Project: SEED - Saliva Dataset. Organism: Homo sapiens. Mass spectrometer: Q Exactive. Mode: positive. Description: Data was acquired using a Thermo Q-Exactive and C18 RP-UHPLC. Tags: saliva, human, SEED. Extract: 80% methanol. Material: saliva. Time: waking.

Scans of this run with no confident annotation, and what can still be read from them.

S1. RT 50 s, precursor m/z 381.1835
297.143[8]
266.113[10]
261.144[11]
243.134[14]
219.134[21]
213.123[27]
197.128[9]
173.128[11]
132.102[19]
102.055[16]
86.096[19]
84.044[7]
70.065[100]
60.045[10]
Likely formula C15H28N2O9 ([M+H]+, ion C15H29N2O9+). A better scan would help confirm this.
Assigned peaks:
- 60.045 = C2H6NO+
- 70.065 = C4H8N+
- 84.044 = C4H6NO+
- 86.096 = C5H12N+
- 102.055 = C4H8NO2+
- 132.102 = C6H14NO2+
- 173.128 = C8H17N2O2+
- 197.128 = C10H17N2O2+ (C5H12O7 lost)
- 213.123 = C10H17N2O3+ (C5H12O6 lost)
- 219.134 = C9H19N2O4+ (C6H10O5 lost)
- 243.134 = C11H19N2O4+ (C4H10O5 lost)
- 261.144 = C11H21N2O5+ (C4H8O4 lost)
- 266.113 = C14H18O5+•
- 297.143 = C14H21N2O5+ (CH8O4 lost)

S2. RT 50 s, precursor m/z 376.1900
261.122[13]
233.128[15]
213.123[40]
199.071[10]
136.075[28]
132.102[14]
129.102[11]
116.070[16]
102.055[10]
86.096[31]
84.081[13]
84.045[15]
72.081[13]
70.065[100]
Ion formula probably C16H30N3O5S+. A better scan would help confirm this.
Assigned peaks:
- 70.065 = C4H8N+
- 72.081 = C4H10N+
- 84.045 = C4H6NO+
- 84.081 = C5H10N+
- 86.096 = C5H12N+
- 102.055 = C4H8NO2+
- 116.070 = C5H10NO2+
- 129.102 = C6H13N2O+
- 132.102 = C6H14NO2+
- 136.075 = C8H10NO+
- 199.071 = C8H11N2O4+ (C8H19NOS lost)
- 213.123 = C10H17N2O3+ (C6H13NO2S lost)
- 233.128 = C13H17N2O2+ (C3H13NO3S lost)
- 261.122 = C14H17N2O3+ (C2H13NO2S lost)

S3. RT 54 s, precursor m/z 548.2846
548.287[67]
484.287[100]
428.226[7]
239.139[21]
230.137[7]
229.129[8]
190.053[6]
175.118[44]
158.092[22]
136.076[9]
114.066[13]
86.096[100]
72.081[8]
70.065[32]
By mass alone: 136.076 C8H10NO+, 86.096 C5H12N+, 72.081 C4H10N+, 70.065 C4H8N+.
